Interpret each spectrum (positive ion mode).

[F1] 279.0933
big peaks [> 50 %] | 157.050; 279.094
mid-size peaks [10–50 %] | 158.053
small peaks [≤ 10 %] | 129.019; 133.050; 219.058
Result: Best ion formula, uncertain: C18H16OP+. tR 0.2 min.

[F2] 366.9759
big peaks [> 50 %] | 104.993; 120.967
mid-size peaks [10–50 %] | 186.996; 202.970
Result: Probably not a sample metabolite as such: salt cluster ion, C6H12O10PNa4+. (p = 0.93). tR 1.2 min.

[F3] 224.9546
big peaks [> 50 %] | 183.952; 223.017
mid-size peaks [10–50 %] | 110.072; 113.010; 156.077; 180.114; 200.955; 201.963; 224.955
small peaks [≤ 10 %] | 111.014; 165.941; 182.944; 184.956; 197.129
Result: No confident match or formula. tR 1.5 min.

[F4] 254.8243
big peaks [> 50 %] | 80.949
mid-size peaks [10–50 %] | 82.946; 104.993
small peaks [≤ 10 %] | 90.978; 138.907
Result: Reads as inorganic or metal-containing ion. (p = 0.80). tR 1.2 min.

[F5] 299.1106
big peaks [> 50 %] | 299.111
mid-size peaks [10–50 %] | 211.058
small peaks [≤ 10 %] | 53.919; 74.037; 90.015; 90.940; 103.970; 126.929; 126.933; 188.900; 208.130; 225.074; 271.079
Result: The ion is C12H20NaO7+. A better scan would help confirm this. tR 2.0 min.

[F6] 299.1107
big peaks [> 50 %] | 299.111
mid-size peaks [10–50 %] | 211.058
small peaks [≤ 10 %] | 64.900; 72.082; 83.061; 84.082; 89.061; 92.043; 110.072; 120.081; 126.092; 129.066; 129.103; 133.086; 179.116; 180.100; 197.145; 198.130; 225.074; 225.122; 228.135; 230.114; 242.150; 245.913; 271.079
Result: Ranked ion formulas (unconfirmed): C10H15N6O5+ (51% of fragment height). Precursor loses C2H4 to 271.079. Small ions: 133.086 C6H13O3+, 129.103 C6H13N2O+, 129.066 C5H9N2O2+, 126.092 C7H12NO+, 120.081 C8H10N+, 110.072 C5H8N3+. Commonly read as 120.081 (phenylalanine immonium), though other structures fit. tR 1.5 min.

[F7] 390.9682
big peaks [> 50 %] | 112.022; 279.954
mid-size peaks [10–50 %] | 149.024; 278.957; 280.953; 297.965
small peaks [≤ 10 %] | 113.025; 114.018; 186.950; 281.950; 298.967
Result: Reads as inorganic or metal-containing ion. (p = 0.80). tR 2.3 min.

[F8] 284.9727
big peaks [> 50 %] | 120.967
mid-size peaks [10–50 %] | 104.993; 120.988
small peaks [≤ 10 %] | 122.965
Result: Reads as inorganic or metal-containing ion. (p = 0.80). tR 1.2 min.

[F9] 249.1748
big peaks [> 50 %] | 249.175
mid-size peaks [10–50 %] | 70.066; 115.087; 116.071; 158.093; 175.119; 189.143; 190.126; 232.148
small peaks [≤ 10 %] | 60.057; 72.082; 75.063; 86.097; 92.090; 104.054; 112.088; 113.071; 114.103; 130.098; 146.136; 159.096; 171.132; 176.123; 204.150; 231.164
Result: Precursor loses NH3 to 232.148. Small ions: 130.098 C5H12N3O+, 115.087 C5H11N2O+, 114.103 C5H12N3+. tR 1.5 min.

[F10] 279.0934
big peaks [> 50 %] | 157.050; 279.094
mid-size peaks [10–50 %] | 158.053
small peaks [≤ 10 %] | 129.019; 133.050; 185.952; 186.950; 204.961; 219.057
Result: Best ion formula, uncertain: C18H16OP+. tR 2.1 min.

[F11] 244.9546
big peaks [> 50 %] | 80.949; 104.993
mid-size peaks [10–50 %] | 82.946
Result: Reads as inorganic or metal-containing ion. (p = 0.80). tR 1.2 min.

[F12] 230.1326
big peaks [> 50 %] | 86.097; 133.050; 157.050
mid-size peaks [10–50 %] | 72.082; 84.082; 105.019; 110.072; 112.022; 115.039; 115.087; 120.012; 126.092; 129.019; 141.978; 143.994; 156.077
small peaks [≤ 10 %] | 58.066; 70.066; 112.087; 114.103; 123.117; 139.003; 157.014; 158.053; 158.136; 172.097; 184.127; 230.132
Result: Small ions: 126.092 C7H12NO+, 123.117 C9H15+, 115.087 C5H11N2O+, 114.103 C5H12N3+, 112.087 C5H10N3+, 110.072 C5H8N3+. Commonly read as 110.072 (histidine immonium), though other structures fit. tR 1.5 min.

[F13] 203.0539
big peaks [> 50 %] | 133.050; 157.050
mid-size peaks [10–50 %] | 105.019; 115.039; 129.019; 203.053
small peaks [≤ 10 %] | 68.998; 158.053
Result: Small ions: 133.050 C5H9O4+, 129.019 C5H5O4+, 115.039 C5H7O3+, 105.019 C3H5O4+. tR 1.3 min.

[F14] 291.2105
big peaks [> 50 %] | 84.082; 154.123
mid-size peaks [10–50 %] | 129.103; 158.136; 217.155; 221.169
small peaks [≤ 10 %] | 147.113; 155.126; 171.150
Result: Small ions: 129.103 C6H13N2O+. tR 1.5 min.

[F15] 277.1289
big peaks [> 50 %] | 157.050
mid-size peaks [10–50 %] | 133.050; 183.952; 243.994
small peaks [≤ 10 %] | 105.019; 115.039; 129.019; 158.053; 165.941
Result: Likely Triethyl citrate, CCOC(=O)CC(O)(CC(=O)OCC)C(=O)OCC or a close isomer (C12H20O7, [M+H]+). (p = 0.74). tR 1.5 min.
Peak assignments: 133.050 C5H9O4+; 129.019 C5H5O4+; 115.039 C5H7O3+; 105.019 C3H5O4+
Candidates for C12H20O7 [M+H]+, with the chance of each: 37% Triethyl citrate, CCOC(=O)CC(O)(CC(=O)OCC)C(=O)OCC; 63% other

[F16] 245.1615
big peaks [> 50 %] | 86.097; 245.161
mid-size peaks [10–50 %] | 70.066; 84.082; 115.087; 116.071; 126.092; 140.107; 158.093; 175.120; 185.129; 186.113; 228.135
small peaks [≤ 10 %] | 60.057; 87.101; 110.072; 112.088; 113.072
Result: [M+H]+ of C10H20N4O3; a weak lead is C4:0 N-Acyl Arginine, CCCC(=O)NC(CCCNC(=N)N)C(=O)O or something close to it. The candidate was generated in silico. (p = 0.56). tR 1.5 min.
Peak assignments: 245.161 C10H21N4O3+ precursor; 228.135 C10H18N3O3+; 186.113 C9H16NO3+; 185.129 C9H17N2O2+; 175.120 C6H15N4O2+; 158.093 C6H12N3O2+; 140.107 C8H14NO+; 126.092 C7H12NO+; 116.071 C5H10NO2+; 115.087 C5H11N2O+; 113.072 C5H9N2O+; 112.088 C5H10N3+; 110.072 C5H8N3+; 86.097 C5H12N+; 84.082 C5H10N+; 70.066 C4H8N+
Candidates for C10H20N4O3 [M+H]+, with the chance of each: 56% C4:0 N-Acyl Arginine, CCCC(=O)NC(CCCNC(=N)N)C(=O)O (in silico); 44% other

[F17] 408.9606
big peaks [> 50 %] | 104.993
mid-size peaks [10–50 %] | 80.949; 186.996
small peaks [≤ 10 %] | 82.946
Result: Probably not a sample metabolite as such: salt cluster ion, C8H12O8ClNa6+. (p = 0.95). tR 1.2 min.

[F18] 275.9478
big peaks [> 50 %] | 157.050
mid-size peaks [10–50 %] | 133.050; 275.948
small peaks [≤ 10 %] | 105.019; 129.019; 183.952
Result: Unassigned. tR 1.5 min.

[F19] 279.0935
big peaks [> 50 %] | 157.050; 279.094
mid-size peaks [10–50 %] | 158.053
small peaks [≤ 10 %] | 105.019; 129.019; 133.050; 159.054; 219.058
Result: Best ion formula, uncertain: C18H16OP+. tR 1.4 min.

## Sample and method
Organism: Homo sapiens
Mass spectrometer: Q Exactive
Study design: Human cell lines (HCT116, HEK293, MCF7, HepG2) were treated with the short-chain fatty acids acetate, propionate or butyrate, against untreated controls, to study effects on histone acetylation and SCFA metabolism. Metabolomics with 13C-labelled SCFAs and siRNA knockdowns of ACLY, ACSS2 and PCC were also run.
This injection: material: cultured cells; treatment: Butyrate; time: 1 h
Data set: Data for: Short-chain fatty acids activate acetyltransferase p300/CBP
